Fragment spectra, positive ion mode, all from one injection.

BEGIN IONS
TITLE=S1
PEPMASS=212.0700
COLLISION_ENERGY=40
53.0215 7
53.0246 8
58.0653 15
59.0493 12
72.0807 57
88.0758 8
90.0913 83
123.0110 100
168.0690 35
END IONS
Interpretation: Fragments with one fitting formula: 90.0913 C4H12NO+, 88.0758 C4H10NO+, 72.0807 C4H10N+, 59.0493 C3H7O+, 58.0653 C3H8N+. The spectrum may be mixed. Retention 12.5 min.

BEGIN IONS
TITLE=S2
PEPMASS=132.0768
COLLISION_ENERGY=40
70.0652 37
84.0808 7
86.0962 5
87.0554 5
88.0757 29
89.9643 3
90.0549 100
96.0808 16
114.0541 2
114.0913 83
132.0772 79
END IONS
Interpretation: [M+H]+ of C4H9N3O2, probably Creatine, CN(CC(=O)O)C(=N)N. The spectrum may be mixed. Retention 12.5 min.

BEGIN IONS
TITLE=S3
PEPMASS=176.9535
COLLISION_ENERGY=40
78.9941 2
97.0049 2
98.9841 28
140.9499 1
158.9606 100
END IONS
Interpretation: Reads as inorganic or metal-containing ion. The spectrum may be mixed. Retention 12.5 min.

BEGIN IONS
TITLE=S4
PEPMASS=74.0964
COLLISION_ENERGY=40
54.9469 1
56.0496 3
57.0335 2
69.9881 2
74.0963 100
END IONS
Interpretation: Ion formula C4H12N+; adduct and structure open. Retention 12.5 min.

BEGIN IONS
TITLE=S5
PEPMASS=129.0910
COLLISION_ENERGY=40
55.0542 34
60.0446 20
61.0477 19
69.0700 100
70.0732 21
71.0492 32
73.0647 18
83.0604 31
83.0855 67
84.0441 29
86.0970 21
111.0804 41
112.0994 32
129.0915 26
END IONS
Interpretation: Mass differences fit H2O to 111.0804, CH2O2 to 83.0855, C2H4O2 to 69.0700. Fragments with one fitting formula: 111.0804 C7H11O+, 84.0441 C4H6NO+, 83.0855 C6H11+, 83.0604 C4H7N2+, 73.0647 C4H9O+, 71.0492 C4H7O+, 69.0700 C5H9+, 60.0446 C2H6NO+, 55.0542 C4H7+. Retention 12.5 min.

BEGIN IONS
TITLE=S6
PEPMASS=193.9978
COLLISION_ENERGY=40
52.0378 1
72.0807 4
97.0049 1
98.9840 18
123.0110 1
158.9605 55 CH5O5P2+
164.0888 1
176.9711 100 CH7O6P2+
END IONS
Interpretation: [M+NH4]+ of CH6O6P2, probably Medronic acid, O=P(O)(O)CP(=O)(O)O. Likely class: Organic phosphonic acids and derivatives. Retention 12.6 min.
Candidates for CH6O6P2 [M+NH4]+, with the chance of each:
- Medronic acid, O=P(O)(O)CP(=O)(O)O (80%)
- not listed (20%)

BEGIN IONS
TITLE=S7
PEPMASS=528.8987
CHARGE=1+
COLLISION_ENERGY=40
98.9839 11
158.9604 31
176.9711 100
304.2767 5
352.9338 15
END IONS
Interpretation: Reads as inorganic or metal-containing ion. Retention 12.6 min.

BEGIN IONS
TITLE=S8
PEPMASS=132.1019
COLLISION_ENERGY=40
70.0651 8 C4H8N+
72.0807 1
84.0807 2 C5H10N+
86.0602 1
86.0961 1
88.0757 7 C4H10NO+
90.0549 32 C3H8NO2+
96.0806 3 C6H10N+
114.0663 1
114.0913 20 C6H12NO+
132.1018 100 C6H14NO2+ (precursor)
END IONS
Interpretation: Tentatively 4-(2-Hydroxyethyl)morpholine, OCCN1CCOCC1 or a related isomer (C6H13NO2, [M+H]+). Retention 12.6 min.
Candidates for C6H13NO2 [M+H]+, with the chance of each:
- 4-(2-Hydroxyethyl)morpholine, OCCN1CCOCC1 (52%)
- not listed (48%)

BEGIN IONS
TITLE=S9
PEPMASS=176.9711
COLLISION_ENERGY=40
78.9945 2
97.0050 2
98.9841 29
140.9502 1
158.9605 100 CH5O5P2+
176.9710 46 CH7O6P2+ (precursor)
END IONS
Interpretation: [M+H]+ of CH6O6P2; best candidate, uncertain: Medronic acid, O=P(O)(O)CP(=O)(O)O. Likely class: Organic phosphonic acids and derivatives. Retention 12.6 min.
Candidates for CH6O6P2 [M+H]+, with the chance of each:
- Medronic acid, O=P(O)(O)CP(=O)(O)O (51%)
- not listed (49%)

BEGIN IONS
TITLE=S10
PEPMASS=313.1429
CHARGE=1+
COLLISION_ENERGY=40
56.0497 1
65.0386 2
91.0541 100 C7H7+
105.0447 2
121.0277 1
139.8576 1
148.1112 2
149.0232 36 C8H5O3+
193.1338 8
205.0865 1
280.9865 1
304.0047 1
END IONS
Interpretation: [M+H]+ of C19H20O4; probably Benzyl butyl phthalate, CCCCOC(=O)c1ccccc1C(=O)OCc1ccccc1 or a near isomer. Likely class: Benzene and substituted derivatives. Retention 12.6 min.
Candidates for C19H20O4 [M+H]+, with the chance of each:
- Benzyl butyl phthalate, CCCCOC(=O)c1ccccc1C(=O)OCc1ccccc1 (86%)
- not listed (14%)

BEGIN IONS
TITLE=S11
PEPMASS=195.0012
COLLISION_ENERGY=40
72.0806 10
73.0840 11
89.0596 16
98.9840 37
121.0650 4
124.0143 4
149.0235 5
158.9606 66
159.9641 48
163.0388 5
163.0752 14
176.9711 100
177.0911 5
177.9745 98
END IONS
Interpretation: Ion formula CH10NO6P2+; adduct and structure open. The selected precursor is its M+1 isotope peak. The spectrum may be mixed. Retention 12.6 min.

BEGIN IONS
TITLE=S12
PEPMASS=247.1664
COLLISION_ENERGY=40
124.0869 100 C6H10N3+
165.1153 4
223.2090 3
227.1481 4
END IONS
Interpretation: Best ion formula, uncertain: C12H19N6+. Retention 12.6 min.

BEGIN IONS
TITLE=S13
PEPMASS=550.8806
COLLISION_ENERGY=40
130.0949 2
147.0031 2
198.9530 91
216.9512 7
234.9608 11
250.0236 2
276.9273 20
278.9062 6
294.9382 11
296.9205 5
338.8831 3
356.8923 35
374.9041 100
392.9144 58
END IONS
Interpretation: Reads as inorganic or metal-containing ion. Retention 12.6 min.

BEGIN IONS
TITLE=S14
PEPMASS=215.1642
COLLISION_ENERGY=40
57.0701 7 C4H9+
71.0492 13 C4H7O+
72.0805 8
73.0647 15 C4H9O+
73.0840 12
83.0861 8 C6H11+
91.0946 13
109.1011 15 C8H13+
125.0071 8
126.0104 12
127.1117 100 C8H15O+
161.1197 8
171.0686 9
203.1702 6
END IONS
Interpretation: Likely formula C12H22O3 ([M+H]+, ion C12H23O3+). Retention 12.6 min.

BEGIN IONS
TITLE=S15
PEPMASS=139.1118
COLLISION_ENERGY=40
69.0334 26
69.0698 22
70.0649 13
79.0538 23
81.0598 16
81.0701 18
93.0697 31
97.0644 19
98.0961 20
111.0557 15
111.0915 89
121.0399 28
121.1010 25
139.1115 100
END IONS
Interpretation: Mass differences fit C2H6O to 93.0697. Fragments with one fitting formula: 121.1010 C9H13+, 111.0915 C6H11N2+, 98.0961 C6H12N+, 97.0644 C6H9O+, 93.0697 C7H9+, 81.0701 C6H9+, 79.0538 C6H7+, 70.0649 C4H8N+, 69.0698 C5H9+, 69.0334 C4H5O+. The spectrum may be mixed. Retention 12.6 min.

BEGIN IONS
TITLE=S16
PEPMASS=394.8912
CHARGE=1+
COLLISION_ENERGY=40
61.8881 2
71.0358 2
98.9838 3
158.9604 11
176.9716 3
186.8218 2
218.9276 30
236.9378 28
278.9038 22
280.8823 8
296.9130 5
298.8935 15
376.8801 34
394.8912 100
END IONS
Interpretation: Reads as inorganic or metal-containing ion. Retention 12.7 min.

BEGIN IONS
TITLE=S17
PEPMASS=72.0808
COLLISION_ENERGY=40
55.0545 3 C4H7+
57.0576 1
72.0808 100 C4H10N+ (precursor)
END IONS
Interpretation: Likely formula C4H9N ([M+H]+, ion C4H10N+). Retention 12.7 min.
Candidates, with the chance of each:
- Pyrrolidine, C1CCNC1 as [M+H]+ (25%)
- 1-amino-2-methylpropan-2-ol, CC(C)(O)CN as [M+H-H2O]+ (5%)
- not listed (70%)

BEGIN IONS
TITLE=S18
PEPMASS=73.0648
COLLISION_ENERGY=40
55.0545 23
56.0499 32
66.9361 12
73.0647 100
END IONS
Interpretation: Likely formula C4H8O ([M+H]+, ion C4H9O+). Retention 12.7 min.

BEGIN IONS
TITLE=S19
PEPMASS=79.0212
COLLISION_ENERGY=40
54.2688 1
60.7672 1
61.0107 18 C2H5S+
61.6168 1
61.8381 2
62.0186 4
62.9900 2
63.4682 1
63.9978 54
66.6276 2
79.0211 100 C2H7OS+ (precursor)
END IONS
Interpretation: [M+H]+ of C2H6OS; best candidate, uncertain: Dimethyl sulfoxide, C[S+](C)[O-]. Retention 12.7 min.
Candidates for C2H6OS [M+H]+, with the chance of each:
- Dimethyl sulfoxide, C[S+](C)[O-] (65%)
- not listed (35%)

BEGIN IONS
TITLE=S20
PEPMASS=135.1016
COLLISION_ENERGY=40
59.0491 14 C3H7O+
65.0344 11
73.0648 100 C4H9O+
79.0541 13
89.0597 17 C4H9O2+
95.0494 15
107.0491 46
107.0855 27
END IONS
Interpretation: Tentatively 2-(2-Ethoxyethoxy)ethanol, CCOCCOCCO or a related isomer (C6H14O3, [M+H]+). Likely class: Organooxygen compounds. Retention 12.7 min.
Candidates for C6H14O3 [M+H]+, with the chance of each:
- 2-(2-Ethoxyethoxy)ethanol, CCOCCOCCO (46%)
- not listed (54%)

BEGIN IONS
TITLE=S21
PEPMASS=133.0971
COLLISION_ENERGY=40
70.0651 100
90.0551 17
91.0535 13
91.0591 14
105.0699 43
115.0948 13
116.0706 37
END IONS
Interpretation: Mass differences fit NH3 to 116.0706. Fragments with one fitting formula: 116.0706 C5H10NO2+, 90.0551 C3H8NO2+, 70.0651 C4H8N+. Retention 12.7 min.

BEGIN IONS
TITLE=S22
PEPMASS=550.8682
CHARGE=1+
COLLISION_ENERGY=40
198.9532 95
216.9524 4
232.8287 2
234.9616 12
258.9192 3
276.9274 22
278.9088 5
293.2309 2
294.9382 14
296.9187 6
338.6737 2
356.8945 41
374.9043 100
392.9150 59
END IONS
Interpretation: Reads as inorganic or metal-containing ion. The spectrum may be mixed. Retention 12.7 min.

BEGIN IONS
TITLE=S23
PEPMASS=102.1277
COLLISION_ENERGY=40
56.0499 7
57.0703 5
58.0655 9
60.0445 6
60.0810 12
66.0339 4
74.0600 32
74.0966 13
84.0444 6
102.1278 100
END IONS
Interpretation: Likely formula C6H15N ([M+H]+, ion C6H16N+). The spectrum may be mixed. Retention 12.7 min.

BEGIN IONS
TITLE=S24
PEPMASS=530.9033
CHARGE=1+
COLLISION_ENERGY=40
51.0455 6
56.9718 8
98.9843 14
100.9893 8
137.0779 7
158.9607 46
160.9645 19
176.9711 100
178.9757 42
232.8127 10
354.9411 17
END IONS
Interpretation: Reads as inorganic or metal-containing ion. Retention 12.7 min.

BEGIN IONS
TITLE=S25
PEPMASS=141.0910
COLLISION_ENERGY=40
89.0435 18
95.0855 100 C7H11+
110.1039 19
123.0806 40 C8H11O+
123.1168 21
141.0906 37 C8H13O2+ (precursor)
END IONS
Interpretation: Likely formula C8H12O2 ([M+H]+, ion C8H13O2+). Retention 12.7 min.

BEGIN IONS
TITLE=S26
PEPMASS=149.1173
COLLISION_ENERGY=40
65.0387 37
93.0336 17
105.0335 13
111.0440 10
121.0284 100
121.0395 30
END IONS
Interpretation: Best ion formula, uncertain: C7H17O3+. The spectrum may be mixed. Retention 12.7 min.

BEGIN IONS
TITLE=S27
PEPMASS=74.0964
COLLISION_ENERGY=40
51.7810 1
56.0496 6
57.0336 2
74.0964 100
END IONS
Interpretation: Ion formula C4H12N+; adduct and structure open. May be an in-source fragment. Retention 12.7 min.

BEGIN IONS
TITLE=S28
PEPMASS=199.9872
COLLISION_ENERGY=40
78.9943 3
97.0049 1
140.9503 1
158.9607 100 CH5O5P2+
176.9713 15
END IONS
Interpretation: Best ion formula, uncertain: C3H8NO5P2+. Retention 12.8 min.

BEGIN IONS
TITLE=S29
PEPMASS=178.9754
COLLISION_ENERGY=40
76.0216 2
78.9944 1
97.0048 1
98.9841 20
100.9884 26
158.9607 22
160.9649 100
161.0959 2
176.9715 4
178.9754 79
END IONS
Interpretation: Reads as inorganic or metal-containing ion. Retention 12.8 min.

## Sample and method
Instrument: Thermo Q Exactive HF-X Orbitrap
Study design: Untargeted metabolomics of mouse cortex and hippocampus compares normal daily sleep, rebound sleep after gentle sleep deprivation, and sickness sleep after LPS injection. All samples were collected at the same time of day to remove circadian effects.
Method: data-dependent MS/MS, positive mode
Run type: pooled QC
Sample: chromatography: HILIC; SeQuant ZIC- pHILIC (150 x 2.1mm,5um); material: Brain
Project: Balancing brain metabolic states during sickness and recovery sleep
